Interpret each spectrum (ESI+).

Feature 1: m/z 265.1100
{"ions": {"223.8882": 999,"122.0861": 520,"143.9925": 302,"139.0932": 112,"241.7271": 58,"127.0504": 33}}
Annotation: Tentative composition C12H17N4OS+. This scan alone may not settle the call. Some main peaks are unassigned, so the spectrum may be mixed. RT 1.2 min.

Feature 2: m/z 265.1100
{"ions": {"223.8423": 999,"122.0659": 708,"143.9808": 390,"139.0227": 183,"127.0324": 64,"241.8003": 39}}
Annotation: Tentative composition C12H17N4OS+. This scan alone may not settle the call. Some main peaks are unassigned, so the spectrum may be mixed. RT 1.2 min.

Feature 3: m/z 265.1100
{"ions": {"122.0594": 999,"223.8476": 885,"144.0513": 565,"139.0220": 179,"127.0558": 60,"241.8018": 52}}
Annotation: Tentative composition C12H17N4OS+. This scan alone may not settle the call. Some main peaks are unassigned, so the spectrum may be mixed. RT 1.2 min.

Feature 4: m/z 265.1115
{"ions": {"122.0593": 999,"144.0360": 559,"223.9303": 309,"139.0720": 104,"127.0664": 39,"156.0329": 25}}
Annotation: Tentatively Thiamine, Cc1ncc(C[n+]2csc(CCO)c2C)c(N)n1 (C12H17N4OS, [M]+). This scan alone may not settle the call. (p = 0.61). RT 1.2 min.
Candidates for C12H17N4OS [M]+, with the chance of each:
Thiamine, Cc1ncc(C[n+]2csc(CCO)c2C)c(N)n1 0.61
Cc1nc(N)cc(C[n+]2csc(CCO)c2C)n1 0.03
something else 0.36
Peak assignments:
m/z 122.0593 C7H8NO+

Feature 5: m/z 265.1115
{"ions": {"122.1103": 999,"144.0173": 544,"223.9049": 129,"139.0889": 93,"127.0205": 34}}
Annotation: Tentatively Thiamine, Cc1ncc(C[n+]2csc(CCO)c2C)c(N)n1 (C12H17N4OS, [M]+). This scan alone may not settle the call. (p = 0.61). RT 1.2 min.
Candidates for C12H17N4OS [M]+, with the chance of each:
Thiamine, Cc1ncc(C[n+]2csc(CCO)c2C)c(N)n1 0.61
Cc1nc(N)cc(C[n+]2csc(CCO)c2C)n1 0.03
something else 0.36

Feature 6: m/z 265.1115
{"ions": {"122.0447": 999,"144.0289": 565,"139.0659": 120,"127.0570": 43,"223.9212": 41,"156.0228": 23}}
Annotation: Tentative composition C12H17N4OS+. This scan alone may not settle the call. Some main peaks are unassigned, so the spectrum may be mixed. RT 1.2 min.

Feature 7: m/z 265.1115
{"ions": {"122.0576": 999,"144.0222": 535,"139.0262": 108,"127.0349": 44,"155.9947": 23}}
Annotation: [M]+ of C12H17N4OS, probably Thiamine, Cc1ncc(C[n+]2csc(CCO)c2C)c(N)n1. Likely class: Diazines. This scan alone may not settle the call. (p = 0.77). RT 1.3 min.
Candidates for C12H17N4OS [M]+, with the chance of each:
Thiamine, Cc1ncc(C[n+]2csc(CCO)c2C)c(N)n1 0.77
something else 0.23
Peak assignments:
m/z 144.0222 C4H6N3OS+

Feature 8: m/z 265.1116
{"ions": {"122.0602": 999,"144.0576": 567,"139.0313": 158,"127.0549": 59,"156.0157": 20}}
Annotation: [M]+ of C12H17N4OS, probably Thiamine, Cc1ncc(C[n+]2csc(CCO)c2C)c(N)n1. Likely class: Diazines. This scan alone may not settle the call. (p = 0.75). RT 1.3 min.
Candidates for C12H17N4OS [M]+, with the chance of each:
Thiamine, Cc1ncc(C[n+]2csc(CCO)c2C)c(N)n1 0.75
something else 0.25
Peak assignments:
m/z 122.0602 C7H8NO+
m/z 127.0549 C10H7+
m/z 139.0313 C6H7N2S+
m/z 144.0576 C5H10N3S+

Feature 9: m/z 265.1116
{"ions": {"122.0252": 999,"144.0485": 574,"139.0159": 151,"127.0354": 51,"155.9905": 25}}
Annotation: Ion formula C12H17N4OS+; adduct and structure open. Likely class: Diazines. This scan alone may not settle the call. (p = 0.94). RT 1.3 min.
Peak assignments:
m/z 144.0485 C6H10NOS+

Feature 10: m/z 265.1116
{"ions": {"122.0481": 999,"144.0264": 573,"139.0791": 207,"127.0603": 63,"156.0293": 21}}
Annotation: Tentatively Thiamine, Cc1ncc(C[n+]2csc(CCO)c2C)c(N)n1 (C12H17N4OS, [M]+). This scan alone may not settle the call. (p = 0.61). RT 1.3 min.
Candidates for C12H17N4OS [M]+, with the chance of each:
Thiamine, Cc1ncc(C[n+]2csc(CCO)c2C)c(N)n1 0.61
Cc1nc(N)cc(C[n+]2csc(CCO)c2C)n1 0.04
something else 0.35
Peak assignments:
m/z 127.0603 C4H7N4O+

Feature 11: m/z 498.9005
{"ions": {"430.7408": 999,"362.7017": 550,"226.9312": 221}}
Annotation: Likely inorganic or metal-containing ion. This scan alone may not settle the call. (p = 0.71). RT 1.3 min.

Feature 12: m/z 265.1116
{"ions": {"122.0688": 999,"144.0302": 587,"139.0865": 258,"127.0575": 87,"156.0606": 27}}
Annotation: Tentative composition C12H17N4OS+. Some main peaks are unassigned, so the spectrum may be mixed. RT 1.3 min.

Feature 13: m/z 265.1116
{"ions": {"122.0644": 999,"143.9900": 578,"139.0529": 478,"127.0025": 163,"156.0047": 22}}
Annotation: Tentatively Thiamine, Cc1ncc(C[n+]2csc(CCO)c2C)c(N)n1 (C12H17N4OS, [M]+). This scan alone may not settle the call. (p = 0.60). RT 1.3 min.
Candidates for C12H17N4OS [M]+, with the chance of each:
Thiamine, Cc1ncc(C[n+]2csc(CCO)c2C)c(N)n1 0.60
Cc1nc(N)cc(C[n+]2csc(CCO)c2C)n1 0.04
something else 0.36
Peak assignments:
m/z 122.0644 C4H12NOS+

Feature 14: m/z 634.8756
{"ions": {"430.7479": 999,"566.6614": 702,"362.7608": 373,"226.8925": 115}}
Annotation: Likely inorganic or metal-containing ion. This scan alone may not settle the call. (p = 0.71). RT 1.4 min.

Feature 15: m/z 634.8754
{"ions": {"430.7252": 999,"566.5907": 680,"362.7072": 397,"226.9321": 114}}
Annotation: Likely inorganic or metal-containing ion. (p = 0.65). RT 1.4 min.

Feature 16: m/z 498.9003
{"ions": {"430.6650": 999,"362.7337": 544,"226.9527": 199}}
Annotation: Likely inorganic or metal-containing ion. (p = 0.65). RT 1.4 min.

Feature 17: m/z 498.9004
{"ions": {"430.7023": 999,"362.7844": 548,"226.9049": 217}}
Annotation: Likely inorganic or metal-containing ion. (p = 0.65). RT 1.4 min.

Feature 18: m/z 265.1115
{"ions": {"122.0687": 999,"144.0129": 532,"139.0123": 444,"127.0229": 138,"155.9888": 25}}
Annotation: Tentative composition C12H17N4OS+. This scan alone may not settle the call. Some main peaks are unassigned, so the spectrum may be mixed. RT 1.4 min.

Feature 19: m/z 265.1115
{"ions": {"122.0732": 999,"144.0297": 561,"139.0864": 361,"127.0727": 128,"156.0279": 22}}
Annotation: Tentatively Thiamine, Cc1ncc(C[n+]2csc(CCO)c2C)c(N)n1 (C12H17N4OS, [M]+). (p = 0.66). RT 1.4 min.
Candidates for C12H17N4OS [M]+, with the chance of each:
Thiamine, Cc1ncc(C[n+]2csc(CCO)c2C)c(N)n1 0.66
something else 0.34
Peak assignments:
m/z 139.0864 C7H11N2O+

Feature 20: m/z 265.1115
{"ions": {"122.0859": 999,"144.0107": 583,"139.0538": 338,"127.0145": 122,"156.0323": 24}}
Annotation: Tentative composition C12H17N4OS+. This scan alone may not settle the call. RT 1.5 min.

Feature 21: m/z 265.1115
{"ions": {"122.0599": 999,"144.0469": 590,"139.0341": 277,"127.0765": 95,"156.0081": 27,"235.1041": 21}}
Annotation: Tentative composition C12H17N4OS+. This scan alone may not settle the call. (p = 0.72). RT 1.5 min.
Peak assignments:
m/z 122.0599 C7H8NO+
m/z 144.0469 C6H10NOS+

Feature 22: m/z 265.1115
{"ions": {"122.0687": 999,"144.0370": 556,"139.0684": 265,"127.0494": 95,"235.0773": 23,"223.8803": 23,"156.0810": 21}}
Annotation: Tentative composition C12H17N4OS+. This scan alone may not settle the call. Some main peaks are unassigned, so the spectrum may be mixed. RT 1.5 min.

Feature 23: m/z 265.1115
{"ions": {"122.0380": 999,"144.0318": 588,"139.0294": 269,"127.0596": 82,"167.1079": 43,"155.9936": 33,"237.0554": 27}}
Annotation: Tentatively Thiamine, Cc1ncc(C[n+]2csc(CCO)c2C)c(N)n1 (C12H17N4OS, [M]+). This scan alone may not settle the call. (p = 0.60). RT 1.5 min.
Candidates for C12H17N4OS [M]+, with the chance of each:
Thiamine, Cc1ncc(C[n+]2csc(CCO)c2C)c(N)n1 0.60
Cc1nc(N)cc(C[n+]2csc(CCO)c2C)n1 0.03
something else 0.37

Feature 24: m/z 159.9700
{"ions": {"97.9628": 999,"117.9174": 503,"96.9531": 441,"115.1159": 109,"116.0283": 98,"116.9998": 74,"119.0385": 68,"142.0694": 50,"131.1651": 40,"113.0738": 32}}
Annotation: Likely inorganic or metal-containing ion. This scan alone may not settle the call. (p = 0.78). RT 2.9 min.

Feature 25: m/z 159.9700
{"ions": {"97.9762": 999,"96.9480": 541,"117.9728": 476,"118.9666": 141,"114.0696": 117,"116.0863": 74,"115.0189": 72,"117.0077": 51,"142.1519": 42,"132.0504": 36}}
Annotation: Likely inorganic or metal-containing ion. This scan alone may not settle the call. (p = 0.78). RT 3.0 min.

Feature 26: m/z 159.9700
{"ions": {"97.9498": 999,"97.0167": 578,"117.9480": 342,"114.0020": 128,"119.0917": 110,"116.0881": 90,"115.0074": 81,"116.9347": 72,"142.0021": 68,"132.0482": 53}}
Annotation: Likely inorganic or metal-containing ion. This scan alone may not settle the call. (p = 0.78). RT 3.0 min.

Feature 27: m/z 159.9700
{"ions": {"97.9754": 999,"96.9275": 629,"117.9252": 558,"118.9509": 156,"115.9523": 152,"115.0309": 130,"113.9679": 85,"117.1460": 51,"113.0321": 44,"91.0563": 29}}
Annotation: Likely inorganic or metal-containing ion. This scan alone may not settle the call. (p = 0.78). RT 3.0 min.

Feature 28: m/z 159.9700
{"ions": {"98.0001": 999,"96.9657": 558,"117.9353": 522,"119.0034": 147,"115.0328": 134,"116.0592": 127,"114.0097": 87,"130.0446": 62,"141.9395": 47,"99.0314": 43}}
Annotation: Likely inorganic or metal-containing ion. This scan alone may not settle the call. (p = 0.78). RT 3.1 min.

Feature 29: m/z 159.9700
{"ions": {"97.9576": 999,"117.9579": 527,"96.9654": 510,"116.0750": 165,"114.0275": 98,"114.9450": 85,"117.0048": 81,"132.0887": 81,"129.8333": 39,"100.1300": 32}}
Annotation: Likely inorganic or metal-containing ion. This scan alone may not settle the call. (p = 0.78). RT 3.3 min.

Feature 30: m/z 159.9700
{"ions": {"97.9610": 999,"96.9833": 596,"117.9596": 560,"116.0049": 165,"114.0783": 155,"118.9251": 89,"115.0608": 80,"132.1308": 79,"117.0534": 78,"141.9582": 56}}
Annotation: Likely inorganic or metal-containing ion. This scan alone may not settle the call. (p = 0.78). RT 3.3 min.

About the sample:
Organism or sample type: Thalassiosira pseudonana
Acquired on: Thermo Scientific LTQ FT Ultra
Study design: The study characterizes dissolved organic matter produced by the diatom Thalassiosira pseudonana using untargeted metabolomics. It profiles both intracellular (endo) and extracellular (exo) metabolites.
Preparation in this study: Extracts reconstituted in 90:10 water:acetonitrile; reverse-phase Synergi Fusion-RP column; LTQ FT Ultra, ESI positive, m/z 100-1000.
Extract: 90:10 water:acetonitrile
Method: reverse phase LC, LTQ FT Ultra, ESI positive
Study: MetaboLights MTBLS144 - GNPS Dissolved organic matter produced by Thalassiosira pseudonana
